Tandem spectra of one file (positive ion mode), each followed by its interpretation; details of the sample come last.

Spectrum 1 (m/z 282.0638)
60.0448 : 7 C2H6NO+; 70.0655 : 8 C4H8N+; 81.0335 : 4 C5H5O+; 84.0445 : 9 C4H6NO+; 84.0809 : 14 C5H10N+; 86.0966 : 8 C5H12N+; 96.0444 : 59 C5H6NO+; 97.0285 : 9 C5H5O2+; 98.0599 : 5 C5H8NO+; 114.0550 : 100 C5H8NO2+; 125.0230 : 5 C6H5O3+; 126.0550 : 42 C6H8NO2+; 130.0863 : 5 C6H12NO2+; 132.9956 : 5 C4H5O3S+; 133.0319 : 6 C5H9O2S+; 136.0758 : 7 C8H10NO+; 138.0550 : 21 C7H8NO2+; 142.0500 : 36 C6H8NO3+; 144.0656 : 30 C6H10NO3+; 150.0776 : 40; 151.0616 : 22; 168.0656 : 10 C8H10NO3+; 175.0061 : 7 C6H7O4S+; 186.0763 : 35 C8H12NO4+ (CH4O3S lost); 187.0799 : 5; 204.0869 : 54 C8H14NO5+ (CH2O2S lost); 205.0900 : 7; 218.0484 : 46 C8H12NO4S+ (CH2O2 + H2O lost); 219.0323 : 6 C8H11O5S+ (CH5NO2 lost); 236.0593 : 13 C8H14NO5S+ (CH2O2 lost); 236.1128 : 17; 246.0796 : 9; 264.0528 : 12 C9H14NO6S+ (H2O lost); 264.0906 : 4; 265.0366 : 4; 282.0640 : 46 C9H16NO7S+ (precursor)
Identity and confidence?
Tentative composition C9H16NO7S+. Retention time: 0.3 min.

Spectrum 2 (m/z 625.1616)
59.0530 : 6; 81.0336 : 12 C5H5O+; 125.9378 : 10; 136.0624 : 8; 155.0314 : 17 C5H8NaO4+; 258.2159 : 8; 287.0729 : 94 C10H16NaO8+; 301.2041 : 7; 386.2526 : 8; 419.1175 : 100; 437.1304 : 22 C17H25O13+; 443.0081 : 8; 566.0732 : 8; 582.6801 : 10; 625.1608 : 32 C22H34NaO19+ (precursor)
Annotation?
Likely formula C22H34O19 ([M+Na]+, ion C22H34NaO19+). Class: Organooxygen compounds. Retention time: 0.4 min.
Possible structures for C22H34O19 [M+Na]+ (probability): Ribocitrin, O=C(O)CCC(CC(=O)O)(OC1OC(CO)C(OC2OC(CO)C(O)C2OC2OC(CO)C(O)C2O)C1O)C(=O)O, p=0.46; O=C(O)CCC(CC(=O)O)(OC1OC(CO)C(OC2OC(CO)C(O)C2O)C1OC1OC(CO)C(O)C1O)C(=O)O, p=0.18; something else, p=0.36

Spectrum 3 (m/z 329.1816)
70.0655 : 100 C4H8N+; 72.0810 : 30 C4H10N+; 81.0338 : 4 C5H5O+; 84.0446 : 13 C4H6NO+; 84.0810 : 36 C5H10N+; 86.0966 : 32 C5H12N+; 88.0397 : 5 C3H6NO2+; 110.0716 : 20 C5H8N3+; 116.0706 : 20 C5H10NO2+; 120.0812 : 6 C8H10N+; 123.0553 : 4 C6H7N2O+; 128.0699 : 3; 129.1024 : 16 C6H13N2O+; 130.0863 : 6 C6H12NO2+; 132.0808 : 4 C9H10N+; 136.0618 : 5; 136.0757 : 6 C8H10NO+; 147.1133 : 10 C6H15N2O2+; 156.0770 : 10 C6H10N3O2+; 169.1337 : 4 C9H17N2O+; 180.0880 : 4; 185.0913 : 4; 195.0755 : 4; 197.1295 : 5 C10H17N2O2+; 212.1031 : 4; 215.1392 : 27 C10H19N2O3+; 225.1240 : 26 C11H17N2O3+; 230.1137 : 6 C9H16N3O4+ (C5H9NO lost); 231.0974 : 4; 253.1191 : 15 C12H17N2O4+ (C2H8N2O lost); 270.1412 : 3; 295.1288 : 31; 310.1306 : 5; 311.1688 : 4; 312.1557 : 12 C14H22N3O5+ (NH3 lost); 329.1796 : 5 C14H25N4O5+ (precursor)
Annotation?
Tentatively Asn-Pro-Val, CC(C)C(NC(=O)C1CCCN1C(=O)C(N)CC(N)=O)C(=O)O or a related isomer (C14H24N4O5, [M+H]+). Retention time: 0.5 min.
Possible structures for C14H24N4O5 [M+H]+ (probability): Asn-Pro-Val, CC(C)C(NC(=O)C1CCCN1C(=O)C(N)CC(N)=O)C(=O)O, p=0.64; something else, p=0.36

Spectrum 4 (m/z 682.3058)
70.0656 : 93 C4H8N+; 72.0453 : 6 C3H6NO+; 116.0707 : 8 C5H10NO2+; 120.0810 : 100 C8H10N+; 143.0824 : 9 C6H11N2O2+; 145.0614 : 17 C5H9N2O3+; 146.9481 : 7; 157.0978 : 14 C7H13N2O2+; 182.0496 : 9; 185.0926 : 44 C8H13N2O3+; 244.9915 : 7; 347.1562 : 63; 348.1585 : 10; 361.8750 : 8; 494.2255 : 10
Which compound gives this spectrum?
Likely formula C29H43N7O12 ([M+H]+, ion C29H44N7O12+). Retention time: 2.0 min.
Possible structures for C29H43N7O12 [M+H]+ (probability): CC(O)C(NC(=O)C(N)CO)C(=O)NC(Cc1ccccc1)C(=O)N1CCCC1C(=O)NC(CO)C(=O)NC(CO)C(=O)NCC(=O)O (in silico), p=0.14; CC(O)C(N)C(=O)NC(CO)C(=O)NC(Cc1ccccc1)C(=O)N1CCCC1C(=O)NC(CO)C(=O)NC(CO)C(=O)NCC(=O)O (in silico), p=0.03; something else, p=0.83

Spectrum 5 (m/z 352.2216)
70.0654 : 7 C4H8N+; 72.0811 : 19 C4H10N+; 81.0703 : 6 C6H9+; 84.0809 : 7 C5H10N+; 86.0967 : 46 C5H12N+; 91.9271 : 8; 93.0701 : 5 C7H9+; 95.0857 : 7 C7H11+; 105.0698 : 7 C8H9+; 109.1013 : 6 C8H13+; 110.0711 : 18 C5H8N3+; 120.0810 : 35 C8H10N+; 124.0754 : 45 C7H10NO+; 126.0913 : 10 C7H12NO+; 133.1011 : 5 C10H13+; 136.0762 : 9 C8H10NO+; 138.0914 : 44 C8H12NO+; 152.0705 : 15 C8H10NO2+; 159.1163 : 5 C12H15+; 164.0708 : 100 C9H10NO2+; 166.0867 : 26 C9H12NO2+; 182.0814 : 50 C9H12NO3+; 184.0969 : 17 C9H14NO3+; 196.0968 : 63 C10H14NO3+; 197.1003 : 15; 199.1499 : 5; 214.1068 : 27 C10H16NO4+; 215.1119 : 5; 235.1450 : 6 C13H19N2O2+; 251.1789 : 5; 289.1523 : 15; 297.1837 : 19 C18H23N3O+•; 298.1877 : 8; 307.1640 : 9; 315.1953 : 16 C18H25N3O2+•; 333.2062 : 9
Identity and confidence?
Tentative composition C18H30N3O4+. Retention time: 3.1 min.

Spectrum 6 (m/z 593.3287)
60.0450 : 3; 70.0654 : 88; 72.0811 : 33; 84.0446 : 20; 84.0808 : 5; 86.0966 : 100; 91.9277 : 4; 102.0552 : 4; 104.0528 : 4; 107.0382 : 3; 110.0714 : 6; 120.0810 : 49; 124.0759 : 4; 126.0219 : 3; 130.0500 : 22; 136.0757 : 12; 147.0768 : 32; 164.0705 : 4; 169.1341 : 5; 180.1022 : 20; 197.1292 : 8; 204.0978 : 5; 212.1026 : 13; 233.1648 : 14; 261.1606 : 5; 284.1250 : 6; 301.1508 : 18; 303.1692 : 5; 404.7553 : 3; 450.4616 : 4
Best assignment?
By mass alone: 169.1341 C9H17N2O+, 147.0768 C5H11N2O3+, 136.0757 C8H10NO+, 130.0500 C5H8NO3+, 120.0810 C8H10N+, 110.0714 C5H8N3+, 86.0966 C5H12N+, 84.0446 C4H6NO+, 72.0811 C4H10N+, 70.0654 C4H8N+. Possible markers: 120.0810 (phenylalanine immonium), 86.0966 (leucine or isoleucine immonium), 84.0446 (glutamate or glutamine fragment). Ranked ion formulas (unconfirmed): C28H45N6O8+ 0.09. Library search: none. Retention time: 3.6 min.

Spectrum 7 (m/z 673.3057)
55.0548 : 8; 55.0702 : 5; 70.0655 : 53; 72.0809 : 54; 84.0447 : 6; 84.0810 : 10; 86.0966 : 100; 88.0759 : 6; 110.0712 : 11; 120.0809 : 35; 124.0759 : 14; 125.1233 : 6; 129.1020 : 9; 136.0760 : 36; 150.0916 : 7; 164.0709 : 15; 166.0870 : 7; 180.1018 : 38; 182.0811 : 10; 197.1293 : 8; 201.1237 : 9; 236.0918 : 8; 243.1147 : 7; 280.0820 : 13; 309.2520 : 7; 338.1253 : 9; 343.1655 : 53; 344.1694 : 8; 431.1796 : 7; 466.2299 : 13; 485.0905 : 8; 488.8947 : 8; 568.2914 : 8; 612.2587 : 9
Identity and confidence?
By mass alone: 166.0870 C9H12NO2+, 150.0916 C9H12NO+, 136.0760 C8H10NO+, 124.0759 C7H10NO+, 120.0809 C8H10N+, 110.0712 C5H8N3+, 88.0759 C4H10NO+, 86.0966 C5H12N+, 84.0810 C5H10N+, 84.0447 C4H6NO+, 72.0809 C4H10N+, 70.0655 C4H8N+, 55.0548 C4H7+. Possible markers: 136.0760 (tyrosine immonium), 120.0809 (phenylalanine immonium), 86.0966 (leucine or isoleucine immonium). Formula: undetermined. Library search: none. Retention time: 3.6 min.

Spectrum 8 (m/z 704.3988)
56.0499 : 3; 70.0655 : 100 C4H8N+; 72.0811 : 31 C4H10N+; 84.0445 : 11 C4H6NO+; 84.0809 : 15 C5H10N+; 86.0965 : 74 C5H12N+; 110.0714 : 6 C5H8N3+; 120.0809 : 59 C8H10N+; 129.1019 : 7 C6H13N2O+; 136.0756 : 6 C8H10NO+; 141.1025 : 30 C7H13N2O+; 157.1340 : 6 C8H17N2O+; 159.0929 : 4; 164.0720 : 4; 169.0972 : 63 C8H13N2O2+; 169.1341 : 3; 180.1023 : 6 C10H14NO2+; 185.1290 : 4 C9H17N2O2+; 187.1077 : 31 C8H15N2O3+; 188.1109 : 4; 197.1275 : 5; 214.1550 : 3; 226.0229 : 3; 245.1858 : 17 C12H25N2O3+; 282.1817 : 26 C14H24N3O3+; 292.1278 : 3; 306.3624 : 3; 385.1765 : 6; 413.2769 : 32 C20H37N4O5+; 468.7814 : 4; 491.4272 : 3
What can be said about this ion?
Tentative composition C34H54N7O9+. This spectrum alone may not be enough to confirm it. Retention time: 3.7 min.
Possible structures for C34H53N7O9 [M+H]+ (probability): CC(C)CC(N)C(=O)N1CCCC1C(=O)NC(Cc1ccccc1)C(=O)NC(CO)C(=O)NC(CCC(N)=O)C(=O)NC(CC(C)C)C(=O)O, p=0.30; something else, p=0.70

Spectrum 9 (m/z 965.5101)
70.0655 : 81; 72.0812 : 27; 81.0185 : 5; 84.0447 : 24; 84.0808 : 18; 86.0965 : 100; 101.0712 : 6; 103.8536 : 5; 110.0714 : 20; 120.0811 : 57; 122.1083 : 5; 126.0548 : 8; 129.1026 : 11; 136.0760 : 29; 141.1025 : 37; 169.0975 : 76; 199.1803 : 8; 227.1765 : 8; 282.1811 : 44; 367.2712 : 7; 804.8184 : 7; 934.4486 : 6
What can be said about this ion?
By mass alone: 169.0975 C8H13N2O2+, 141.1025 C7H13N2O+, 136.0760 C8H10NO+, 129.1026 C6H13N2O+, 126.0548 C6H8NO2+, 120.0811 C8H10N+, 110.0714 C5H8N3+, 101.0712 C4H9N2O+, 86.0965 C5H12N+, 84.0808 C5H10N+, 84.0447 C4H6NO+, 72.0812 C4H10N+, 70.0655 C4H8N+. Possible markers: 136.0760 (tyrosine immonium), 120.0811 (phenylalanine immonium), 110.0714 (histidine immonium). Formula: undetermined. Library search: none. Retention time: 3.7 min.

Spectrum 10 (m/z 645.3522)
70.0656 : 23 C4H8N+; 72.0812 : 16 C4H10N+; 84.0447 : 4; 84.0810 : 7 C5H10N+; 86.0965 : 43 C5H12N+; 110.0712 : 4 C5H8N3+; 120.0808 : 7 C8H10N+; 126.0917 : 16 C7H12NO+; 136.0758 : 7 C8H10NO+; 157.1330 : 4 C8H17N2O+; 180.1016 : 17 C10H14NO2+; 210.1129 : 5 C11H16NO3+; 215.1387 : 4 C10H19N2O3+; 232.0970 : 4 C13H14NO3+; 233.7507 : 4; 260.2546 : 4; 287.1382 : 4; 299.1395 : 5 C17H19N2O3+; 313.1524 : 4; 327.1314 : 16; 341.1461 : 6 C14H21N4O6+; 343.1660 : 6 C19H23N2O4+; 351.1686 : 13 C18H25NO6+•; 359.1591 : 7 C19H23N2O5+; 377.1712 : 100 C19H25N2O6+; 378.1760 : 13; 395.1577 : 16; 396.1626 : 21 C17H24N4O7+•; 466.2333 : 16 C26H32N3O5+; 471.2288 : 4; 501.2379 : 5 C30H33N2O5+; 502.2559 : 48 C26H36N3O7+; 503.2564 : 7; 520.2352 : 5 C30H34NO7+; 546.8793 : 4; 613.6693 : 4
Annotation?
Tentative composition C33H49N4O9+. This ion alone may not settle the call. Retention time: 3.8 min.

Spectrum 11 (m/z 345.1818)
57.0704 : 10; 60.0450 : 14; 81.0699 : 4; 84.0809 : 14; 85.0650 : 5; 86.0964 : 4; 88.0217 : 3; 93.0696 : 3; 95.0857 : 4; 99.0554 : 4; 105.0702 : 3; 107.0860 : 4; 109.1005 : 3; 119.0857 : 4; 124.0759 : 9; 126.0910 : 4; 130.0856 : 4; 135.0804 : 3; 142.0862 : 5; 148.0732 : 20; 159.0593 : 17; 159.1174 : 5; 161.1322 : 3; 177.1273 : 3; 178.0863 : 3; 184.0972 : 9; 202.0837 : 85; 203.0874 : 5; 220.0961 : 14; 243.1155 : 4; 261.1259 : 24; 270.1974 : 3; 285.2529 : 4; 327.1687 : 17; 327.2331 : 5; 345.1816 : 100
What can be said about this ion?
By mass alone: 159.1174 C12H15+, 142.0862 C7H12NO2+, 124.0759 C7H10NO+, 107.0860 C8H11+, 99.0554 C4H7N2O+, 85.0650 C5H9O+, 84.0809 C5H10N+, 60.0450 C2H6NO+, 57.0704 C4H9+. Possible markers: 84.0809 (lysine or pipecolate immonium). Formula: undetermined. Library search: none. Retention time: 3.8 min.

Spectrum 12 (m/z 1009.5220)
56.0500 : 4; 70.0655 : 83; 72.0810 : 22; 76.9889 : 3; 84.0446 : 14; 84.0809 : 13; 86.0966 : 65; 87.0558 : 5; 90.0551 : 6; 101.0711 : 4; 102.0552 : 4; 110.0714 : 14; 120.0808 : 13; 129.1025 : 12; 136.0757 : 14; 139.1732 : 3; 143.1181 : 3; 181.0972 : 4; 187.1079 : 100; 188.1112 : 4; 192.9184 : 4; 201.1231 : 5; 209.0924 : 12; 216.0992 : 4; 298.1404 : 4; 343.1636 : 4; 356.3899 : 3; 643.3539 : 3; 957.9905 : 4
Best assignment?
By mass alone: 136.0757 C8H10NO+, 129.1025 C6H13N2O+, 120.0808 C8H10N+, 110.0714 C5H8N3+, 90.0551 C3H8NO2+, 86.0966 C5H12N+, 84.0809 C5H10N+, 84.0446 C4H6NO+, 72.0810 C4H10N+, 70.0655 C4H8N+. Possible markers: 86.0966 (leucine or isoleucine immonium), 70.0655 (proline immonium). Formula: undetermined. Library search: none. Retention time: 3.8 min.

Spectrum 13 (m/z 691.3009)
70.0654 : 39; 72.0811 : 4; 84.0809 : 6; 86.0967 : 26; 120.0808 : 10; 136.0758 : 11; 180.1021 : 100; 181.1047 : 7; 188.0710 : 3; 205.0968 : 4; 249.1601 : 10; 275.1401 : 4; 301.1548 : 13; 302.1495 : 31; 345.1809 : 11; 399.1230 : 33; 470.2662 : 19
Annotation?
By mass alone: 136.0758 C8H10NO+, 120.0808 C8H10N+, 86.0967 C5H12N+, 84.0809 C5H10N+, 70.0654 C4H8N+. Possible markers: 86.0967 (leucine or isoleucine immonium), 70.0654 (proline immonium). Ranked ion formulas (unconfirmed): C33H47N4O10S+ 0.08. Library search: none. Retention time: 3.9 min.

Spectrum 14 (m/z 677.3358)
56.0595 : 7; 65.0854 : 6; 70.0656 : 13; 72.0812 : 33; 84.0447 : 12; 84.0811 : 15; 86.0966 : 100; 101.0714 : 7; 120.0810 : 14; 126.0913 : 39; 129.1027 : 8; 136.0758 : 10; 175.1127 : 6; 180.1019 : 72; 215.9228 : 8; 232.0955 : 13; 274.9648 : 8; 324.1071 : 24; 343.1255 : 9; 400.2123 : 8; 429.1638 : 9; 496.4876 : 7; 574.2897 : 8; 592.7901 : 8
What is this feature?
By mass alone: 136.0758 C8H10NO+, 129.1027 C6H13N2O+, 126.0913 C7H12NO+, 120.0810 C8H10N+, 101.0714 C4H9N2O+, 86.0966 C5H12N+, 84.0811 C5H10N+, 84.0447 C4H6NO+, 72.0812 C4H10N+, 70.0656 C4H8N+. Possible markers: 86.0966 (leucine or isoleucine immonium), 84.0811 (lysine or pipecolate immonium). Formula: undetermined. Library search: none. Retention time: 4.0 min.

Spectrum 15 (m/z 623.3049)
70.0657 : 6 C4H8N+; 86.0964 : 11 C5H12N+; 120.0810 : 9 C8H10N+; 124.0761 : 5 C7H10NO+; 138.0912 : 10 C8H12NO+; 148.0756 : 62 C9H10NO+; 164.0526 : 6; 164.1062 : 8 C10H14NO+; 165.0606 : 7; 166.0862 : 41 C9H12NO2+; 180.1013 : 20 C10H14NO2+; 191.1170 : 7; 208.0431 : 10; 273.1595 : 33 C16H21N2O2+; 289.1551 : 12 C16H21N2O3+; 291.1713 : 21 C16H23N2O3+; 299.1393 : 54 C17H19N2O3+; 300.1436 : 7; 301.0999 : 23; 301.1542 : 100 C17H21N2O3+; 303.1704 : 8 C17H23N2O3+; 305.1505 : 20 C16H21N2O4+; 313.1536 : 8 C18H21N2O3+; 317.1490 : 8 C17H21N2O4+; 374.1298 : 11; 408.1916 : 6 C23H26N3O4+; 414.1794 : 32 C22H26N2O6+•; 435.2577 : 7; 468.2123 : 65 C25H30N3O6+; 469.2157 : 9; 498.2124 : 25 C27H32NO8+; 499.2250 : 7 C30H31N2O5+; 500.2365 : 7; 587.2877 : 12 C33H39N4O6+ (2 H2O lost); 605.3002 : 12; 623.3083 : 13 C33H43N4O8+ (precursor)
Best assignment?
Likely formula C33H42N4O8 ([M+H]+, ion C33H43N4O8+). Class: Tetrapyrroles and derivatives. Retention time: 4.6 min.

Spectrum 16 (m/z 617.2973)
148.0038 : 11; 148.0758 : 100 C9H10NO+; 149.0796 : 4; 166.0865 : 41 C9H12NO2+; 273.1597 : 7 C16H21N2O2+; 283.1449 : 6 C17H19N2O2+; 291.1699 : 5 C16H23N2O3+; 301.1540 : 20 C17H21N2O3+
Identity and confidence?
Tentative composition C34H41N4O7+. A better scan would help confirm this. Retention time: 4.8 min.
